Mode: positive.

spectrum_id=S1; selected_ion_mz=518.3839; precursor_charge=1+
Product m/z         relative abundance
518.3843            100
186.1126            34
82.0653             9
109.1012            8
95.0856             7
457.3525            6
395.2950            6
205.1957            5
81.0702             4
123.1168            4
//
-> Likely formula C31H51NO5 ([M+H]+, ion C31H52NO5+). (p = 0.82). Elutes at 4.6 min.
Peak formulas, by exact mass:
- 518.3843 = C31H52NO5+ (precursor)
- 205.1957 = C15H25+
- 186.1126 = C9H16NO3+
- 123.1168 = C9H15+
- 109.1012 = C8H13+
- 95.0856 = C7H11+
- 82.0653 = C5H8N+
- 81.0702 = C6H9+

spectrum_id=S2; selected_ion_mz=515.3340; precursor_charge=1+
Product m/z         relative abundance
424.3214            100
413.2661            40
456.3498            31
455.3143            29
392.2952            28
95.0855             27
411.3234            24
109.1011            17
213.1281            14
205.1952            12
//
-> Tentative composition C29H48NaO6+. This ion alone may not settle the call. (p = 0.89). Elutes at 4.6 min.
Peak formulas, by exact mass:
- 455.3143 = C27H44NaO4+
- 413.2661 = C24H38NaO4+
- 411.3234 = C26H44NaO2+
- 213.1281 = C15H17O+
- 205.1952 = C15H25+
- 109.1011 = C8H13+
- 95.0855 = C7H11+

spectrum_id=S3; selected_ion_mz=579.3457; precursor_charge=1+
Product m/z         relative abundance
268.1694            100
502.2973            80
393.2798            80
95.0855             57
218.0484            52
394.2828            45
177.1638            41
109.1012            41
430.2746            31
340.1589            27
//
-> Small ions: 109.1012 C8H13+, 95.0855 C7H11+. Elutes at 4.6 min.

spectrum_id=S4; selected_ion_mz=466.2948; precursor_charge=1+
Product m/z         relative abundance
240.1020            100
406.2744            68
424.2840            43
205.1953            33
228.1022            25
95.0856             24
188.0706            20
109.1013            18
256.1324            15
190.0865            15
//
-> Tentative composition C29H40NO4+. (p = 0.84). Elutes at 4.7 min.
Peak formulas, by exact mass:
- 424.2840 = C27H38NO3+
- 406.2744 = C27H36NO2+
- 256.1324 = C16H18NO2+
- 240.1020 = C15H14NO2+
- 228.1022 = C14H14NO2+
- 205.1953 = C15H25+
- 190.0865 = C11H12NO2+
- 188.0706 = C11H10NO2+
- 109.1013 = C8H13+
- 95.0856 = C7H11+

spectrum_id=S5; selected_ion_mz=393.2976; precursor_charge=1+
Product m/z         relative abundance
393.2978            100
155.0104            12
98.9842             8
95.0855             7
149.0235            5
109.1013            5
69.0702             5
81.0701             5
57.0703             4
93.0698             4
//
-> The ion is C24H41O4+. A better scan would help confirm this. (p = 0.93). Elutes at 4.7 min.
Peak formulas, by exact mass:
- 393.2978 = C24H41O4+ (precursor)
- 149.0235 = C8H5O3+
- 109.1013 = C8H13+
- 95.0855 = C7H11+
- 93.0698 = C7H9+
- 81.0701 = C6H9+
- 69.0702 = C5H9+
- 57.0703 = C4H9+

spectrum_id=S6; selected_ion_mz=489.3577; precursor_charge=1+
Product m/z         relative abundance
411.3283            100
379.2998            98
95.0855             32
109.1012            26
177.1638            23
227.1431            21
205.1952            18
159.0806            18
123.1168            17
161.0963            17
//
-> Likely formula C30H48O5 ([M+H]+, ion C30H49O5+). (p = 0.71). Elutes at 4.8 min.
Peak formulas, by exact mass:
- 379.2998 = C27H39O+
- 227.1431 = C16H19O+
- 205.1952 = C15H25+
- 177.1638 = C13H21+
- 161.0963 = C11H13O+
- 159.0806 = C11H11O+
- 123.1168 = C9H15+
- 109.1012 = C8H13+
- 95.0855 = C7H11+

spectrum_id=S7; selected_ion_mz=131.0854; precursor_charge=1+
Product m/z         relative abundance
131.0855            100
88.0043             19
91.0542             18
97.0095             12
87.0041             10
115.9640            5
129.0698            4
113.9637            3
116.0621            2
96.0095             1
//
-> Tentative composition C10H11+. Elutes at 4.8 min.

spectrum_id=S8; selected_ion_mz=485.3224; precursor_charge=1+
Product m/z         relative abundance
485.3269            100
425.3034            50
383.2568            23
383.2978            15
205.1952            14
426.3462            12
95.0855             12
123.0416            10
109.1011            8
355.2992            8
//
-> Precursor loses C2H4O2 to 425.3034. Small ions: 109.1011 C8H13+, 95.0855 C7H11+. Elutes at 4.8 min.

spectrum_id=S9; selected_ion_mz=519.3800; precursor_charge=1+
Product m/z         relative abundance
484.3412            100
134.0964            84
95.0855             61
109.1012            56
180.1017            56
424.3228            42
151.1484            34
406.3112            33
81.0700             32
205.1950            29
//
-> Small ions: 151.1484 C11H19+, 134.0964 C9H12N+, 109.1012 C8H13+, 95.0855 C7H11+, 81.0700 C6H9+. Ranked ion formulas (unconfirmed): C30H51N2O5+ (96% of fragment height). Elutes at 4.8 min.

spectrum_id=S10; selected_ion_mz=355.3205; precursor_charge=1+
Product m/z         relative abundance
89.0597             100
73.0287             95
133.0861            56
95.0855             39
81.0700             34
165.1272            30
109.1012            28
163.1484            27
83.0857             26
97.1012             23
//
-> Likely formula C22H42O3 ([M+H]+, ion C22H43O3+). (p = 0.84). Elutes at 4.8 min.
Peak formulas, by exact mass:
- 165.1272 = C11H17O+
- 163.1484 = C12H19+
- 109.1012 = C8H13+
- 97.1012 = C7H13+
- 95.0855 = C7H11+
- 83.0857 = C6H11+
- 81.0700 = C6H9+
- 73.0287 = C3H5O2+

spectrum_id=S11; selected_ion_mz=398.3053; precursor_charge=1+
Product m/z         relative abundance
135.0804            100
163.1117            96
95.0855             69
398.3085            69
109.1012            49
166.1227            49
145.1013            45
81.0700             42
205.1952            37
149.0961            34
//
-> Small ions: 166.1227 C10H16NO+, 163.1117 C11H15O+, 149.0961 C10H13O+, 145.1013 C11H13+, 135.0804 C9H11O+, 109.1012 C8H13+, 95.0855 C7H11+, 81.0700 C6H9+. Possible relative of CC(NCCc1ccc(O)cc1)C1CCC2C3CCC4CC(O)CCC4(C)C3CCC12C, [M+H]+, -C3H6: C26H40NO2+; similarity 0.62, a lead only. Elutes at 4.8 min.

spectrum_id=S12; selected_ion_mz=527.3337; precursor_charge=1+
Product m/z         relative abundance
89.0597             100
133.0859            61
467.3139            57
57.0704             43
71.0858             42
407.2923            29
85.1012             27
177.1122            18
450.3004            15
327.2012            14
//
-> Tentative composition C30H48NaO6+. This ion alone may not settle the call. (p = 0.52). Elutes at 4.9 min.
Peak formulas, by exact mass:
- 467.3139 = C28H44NaO4+
- 407.2923 = C26H40NaO2+
- 85.1012 = C6H13+
- 71.0858 = C5H11+
- 57.0704 = C4H9+

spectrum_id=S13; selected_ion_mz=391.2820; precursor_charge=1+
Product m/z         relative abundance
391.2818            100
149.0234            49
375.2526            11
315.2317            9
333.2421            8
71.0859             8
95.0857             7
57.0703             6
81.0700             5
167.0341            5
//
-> Tentative composition C22H40NaO4+. Elutes at 4.9 min.

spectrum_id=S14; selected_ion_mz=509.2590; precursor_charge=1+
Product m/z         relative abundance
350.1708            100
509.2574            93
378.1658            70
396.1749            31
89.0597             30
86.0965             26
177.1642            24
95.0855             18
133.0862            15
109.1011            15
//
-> Small ions: 133.0862 C6H13O3+, 109.1011 C8H13+, 95.0855 C7H11+, 89.0597 C4H9O2+, 86.0965 C5H12N+. Elutes at 5.1 min.

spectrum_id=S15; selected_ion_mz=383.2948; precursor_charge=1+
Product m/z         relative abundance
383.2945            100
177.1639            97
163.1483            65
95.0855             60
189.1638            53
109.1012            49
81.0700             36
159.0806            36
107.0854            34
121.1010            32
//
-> Small ions: 163.1483 C12H19+, 121.1010 C9H13+, 109.1012 C8H13+, 107.0854 C8H11+, 95.0855 C7H11+, 81.0700 C6H9+. Elutes at 5.1 min.

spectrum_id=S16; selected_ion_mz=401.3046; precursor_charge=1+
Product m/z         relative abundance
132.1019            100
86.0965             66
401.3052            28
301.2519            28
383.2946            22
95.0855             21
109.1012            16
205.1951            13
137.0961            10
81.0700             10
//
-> Precursor loses H2O to 383.2946. Small ions: 137.0961 C9H13O+, 132.1019 C6H14NO2+, 109.1012 C8H13+, 95.0855 C7H11+, 86.0965 C5H12N+, 81.0700 C6H9+. Elutes at 5.2 min.

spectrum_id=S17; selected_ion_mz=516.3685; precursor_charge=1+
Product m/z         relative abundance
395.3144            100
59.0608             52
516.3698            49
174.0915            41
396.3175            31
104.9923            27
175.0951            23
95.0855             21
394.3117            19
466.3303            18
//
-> Tentative composition C31H50NO5+. (p = 0.83). Elutes at 5.3 min.
Peak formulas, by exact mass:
- 516.3698 = C31H50NO5+ (precursor)
- 466.3303 = C30H44NO3+
- 395.3144 = C24H43O4+
- 394.3117 = C27H40NO+
- 174.0915 = C11H12NO+
- 95.0855 = C7H11+

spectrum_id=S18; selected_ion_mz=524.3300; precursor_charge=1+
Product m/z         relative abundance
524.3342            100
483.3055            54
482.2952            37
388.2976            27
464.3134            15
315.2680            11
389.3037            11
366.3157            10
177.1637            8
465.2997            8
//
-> Unknown. Elutes at 5.3 min.

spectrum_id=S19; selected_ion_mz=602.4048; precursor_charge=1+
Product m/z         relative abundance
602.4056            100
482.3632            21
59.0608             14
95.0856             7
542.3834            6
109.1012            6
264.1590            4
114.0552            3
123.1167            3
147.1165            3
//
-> Likely formula C35H55NO7 ([M+H]+, ion C35H56NO7+). (p = 0.86). Elutes at 5.3 min.
Peak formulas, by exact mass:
- 602.4056 = C35H56NO7+ (precursor)
- 542.3834 = C33H52NO5+
- 482.3632 = C31H48NO3+
- 264.1590 = C15H22NO3+
- 147.1165 = C11H15+
- 123.1167 = C9H15+
- 114.0552 = C5H8NO2+
- 109.1012 = C8H13+
- 95.0856 = C7H11+

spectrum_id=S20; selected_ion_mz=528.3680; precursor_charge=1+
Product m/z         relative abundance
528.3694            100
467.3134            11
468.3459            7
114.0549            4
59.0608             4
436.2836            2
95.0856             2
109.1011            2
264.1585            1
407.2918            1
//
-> Tentative composition C32H50NO5+. (p = 0.81). Elutes at 5.3 min.
Peak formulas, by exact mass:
- 528.3694 = C32H50NO5+ (precursor)
- 468.3459 = C30H46NO3+
- 467.3134 = C30H43O4+
- 264.1585 = C15H22NO3+
- 114.0549 = C5H8NO2+
- 109.1011 = C8H13+
- 95.0856 = C7H11+
Possible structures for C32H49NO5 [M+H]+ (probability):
- CC(=O)OC1CCC2(C)C(CCC3(C)C2C(=O)C=C2C4CC(C)(C)CCC4(C(=O)NO)CCC23C)C1(C)C: 0.07
- CC(=O)OC(CC12C3NC4C(CCC45CCCC51)C2(C)CCC3C(C)C)C(=O)C1(C)COC2(C)CCC1O2: 0.03
- other: 0.90

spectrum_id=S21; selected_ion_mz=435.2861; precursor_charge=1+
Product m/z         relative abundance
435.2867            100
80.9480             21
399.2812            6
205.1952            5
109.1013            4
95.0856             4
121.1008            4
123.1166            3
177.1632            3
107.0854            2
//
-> Small ions: 123.1166 C9H15+, 121.1008 C9H13+, 109.1013 C8H13+, 107.0854 C8H11+, 95.0856 C7H11+. Elutes at 5.4 min.

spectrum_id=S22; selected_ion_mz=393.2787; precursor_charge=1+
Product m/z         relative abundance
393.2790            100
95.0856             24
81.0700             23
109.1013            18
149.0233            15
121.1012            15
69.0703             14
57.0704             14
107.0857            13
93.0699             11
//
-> Tentative composition C27H37O2+. (p = 0.87). Elutes at 5.4 min.
Peak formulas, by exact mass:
- 393.2790 = C27H37O2+ (precursor)
- 121.1012 = C9H13+
- 109.1013 = C8H13+
- 107.0857 = C8H11+
- 95.0856 = C7H11+
- 93.0699 = C7H9+
- 81.0700 = C6H9+
- 69.0703 = C5H9+
- 57.0704 = C4H9+
Possible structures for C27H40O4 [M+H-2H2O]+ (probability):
- CC(=O)OC1CC2C3(C)CCCC(C)(C)C3CCC2(C)C2CC=C(C=O)C(C=O)C12C: 0.10
- other: 0.90

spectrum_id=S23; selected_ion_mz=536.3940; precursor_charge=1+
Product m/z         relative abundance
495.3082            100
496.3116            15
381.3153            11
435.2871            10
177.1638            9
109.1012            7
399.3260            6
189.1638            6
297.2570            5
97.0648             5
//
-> Tentative composition C31H54NO6+. This ion alone may not settle the call. Much of the strong signal is not assigned to this ion. Elutes at 5.4 min.

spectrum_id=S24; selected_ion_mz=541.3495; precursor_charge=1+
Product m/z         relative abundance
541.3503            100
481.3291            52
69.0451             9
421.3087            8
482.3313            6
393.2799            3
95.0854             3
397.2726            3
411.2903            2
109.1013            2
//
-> Precursor loses C2H4O2 to 481.3291. Small ions: 69.0451 C3H5N2+. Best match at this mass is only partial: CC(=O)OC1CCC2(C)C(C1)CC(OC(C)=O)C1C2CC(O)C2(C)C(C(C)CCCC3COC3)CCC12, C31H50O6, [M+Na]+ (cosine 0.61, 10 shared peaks). Elutes at 5.4 min.

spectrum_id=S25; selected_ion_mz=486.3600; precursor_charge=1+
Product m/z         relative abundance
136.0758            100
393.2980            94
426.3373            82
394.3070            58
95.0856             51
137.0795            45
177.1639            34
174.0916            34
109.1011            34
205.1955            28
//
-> Small ions: 136.0758 C8H10NO+, 109.1011 C8H13+, 95.0856 C7H11+. Elutes at 5.5 min.

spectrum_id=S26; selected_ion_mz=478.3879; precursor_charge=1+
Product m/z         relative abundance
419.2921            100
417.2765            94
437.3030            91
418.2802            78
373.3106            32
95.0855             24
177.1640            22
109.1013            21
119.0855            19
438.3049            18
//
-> Tentative composition C29H52NO4+. This ion alone may not settle the call. Elutes at 5.7 min.

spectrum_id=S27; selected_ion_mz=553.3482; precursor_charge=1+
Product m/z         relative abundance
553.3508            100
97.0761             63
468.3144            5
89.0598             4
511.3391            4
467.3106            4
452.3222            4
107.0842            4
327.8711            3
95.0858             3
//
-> Tentative composition C32H50NaO6+. This ion alone may not settle the call. Elutes at 5.8 min.

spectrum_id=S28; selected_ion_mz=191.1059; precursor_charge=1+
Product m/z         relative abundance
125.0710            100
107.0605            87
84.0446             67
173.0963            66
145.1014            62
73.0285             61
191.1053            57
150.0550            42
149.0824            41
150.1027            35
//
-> Tentative composition C12H15O2+. Elutes at 5.9 min.

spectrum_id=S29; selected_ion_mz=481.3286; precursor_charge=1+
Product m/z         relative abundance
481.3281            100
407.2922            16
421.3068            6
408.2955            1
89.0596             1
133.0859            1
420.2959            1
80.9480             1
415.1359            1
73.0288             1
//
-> Likely formula C29H46O4 ([M+Na]+, ion C29H46NaO4+). This ion alone may not settle the call. (p = 0.78). Elutes at 6.0 min.
Peak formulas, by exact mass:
- 481.3281 = C29H46NaO4+ (precursor)
- 421.3068 = C27H42NaO2+
- 407.2922 = C26H40NaO2+
- 73.0288 = C3H5O2+

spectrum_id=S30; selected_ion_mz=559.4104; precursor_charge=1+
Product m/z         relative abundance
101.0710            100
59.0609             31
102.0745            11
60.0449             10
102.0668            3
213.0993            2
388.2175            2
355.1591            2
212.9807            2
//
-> Tentative composition C33H55N2O5+. This ion alone may not settle the call. (p = 0.63). Elutes at 6.0 min.
Peak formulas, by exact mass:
- 101.0710 = C4H9N2O+
- 60.0449 = C2H6NO+
- 59.0609 = C2H7N2+

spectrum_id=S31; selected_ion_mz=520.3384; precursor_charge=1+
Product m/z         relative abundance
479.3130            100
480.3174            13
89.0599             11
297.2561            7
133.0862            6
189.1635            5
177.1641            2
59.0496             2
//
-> Small ions: 133.0862 C6H13O3+, 89.0599 C4H9O2+. Ranked ion formulas (unconfirmed): C28H46N3O6+ (79% of fragment height). Elutes at 6.0 min.

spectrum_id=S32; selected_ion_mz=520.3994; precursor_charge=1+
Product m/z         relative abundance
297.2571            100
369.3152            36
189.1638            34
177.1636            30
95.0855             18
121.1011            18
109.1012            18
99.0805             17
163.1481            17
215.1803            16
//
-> Likely formula C31H50O5 ([M+NH4]+, ion C31H54NO5+). (p = 0.80). Elutes at 6.1 min.
Peak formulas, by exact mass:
- 369.3152 = C26H41O+
- 297.2571 = C22H33+
- 215.1803 = C16H23+
- 189.1638 = C14H21+
- 177.1636 = C13H21+
- 163.1481 = C12H19+
- 121.1011 = C9H13+
- 109.1012 = C8H13+
- 99.0805 = C6H11O+
- 95.0855 = C7H11+

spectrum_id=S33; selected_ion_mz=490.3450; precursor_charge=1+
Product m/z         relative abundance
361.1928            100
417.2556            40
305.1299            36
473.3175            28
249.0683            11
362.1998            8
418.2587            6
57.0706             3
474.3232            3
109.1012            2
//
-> Tentative composition C29H49NO3P+. Class: Benzene and substituted derivatives. A better scan would help confirm this. (p = 0.74). Elutes at 6.1 min.
Peak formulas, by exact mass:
- 473.3175 = C29H46O3P+
- 417.2556 = C25H38O3P+
- 361.1928 = C21H30O3P+
- 305.1299 = C17H22O3P+
- 249.0683 = C13H14O3P+
Possible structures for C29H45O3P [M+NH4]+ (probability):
- bis(2,4-ditert-butylphenyl) methyl phosphite, COP(Oc1ccc(C(C)(C)C)cc1C(C)(C)C)Oc1ccc(C(C)(C)C)cc1C(C)(C)C: 0.25
- CC(C)(C)c1ccc(OP(C)(=O)Oc2ccc(C(C)(C)C)cc2C(C)(C)C)c(C(C)(C)C)c1: 0.07
- other: 0.68

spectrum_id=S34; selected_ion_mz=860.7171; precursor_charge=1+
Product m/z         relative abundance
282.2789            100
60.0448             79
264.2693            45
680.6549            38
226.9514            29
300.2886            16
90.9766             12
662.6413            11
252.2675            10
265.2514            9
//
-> Likely formula C49H97NO10 ([M+H]+, ion C49H98NO10+). Class: Sphingolipids. (p = 0.85). Elutes at 8.0 min.
Peak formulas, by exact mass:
- 680.6549 = C43H86NO4+
- 662.6413 = C43H84NO3+
- 300.2886 = C18H38NO2+
- 282.2789 = C18H36NO+
- 265.2514 = C18H33O+
- 264.2693 = C18H34N+
- 252.2675 = C17H34N+
- 60.0448 = C2H6NO+

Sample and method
Source given for the study: environmental samples
Instrument: Q Exactive
Preparation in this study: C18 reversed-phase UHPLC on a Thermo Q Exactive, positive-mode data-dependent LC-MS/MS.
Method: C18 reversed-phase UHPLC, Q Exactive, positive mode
Title: EMP 500 Metabolomics
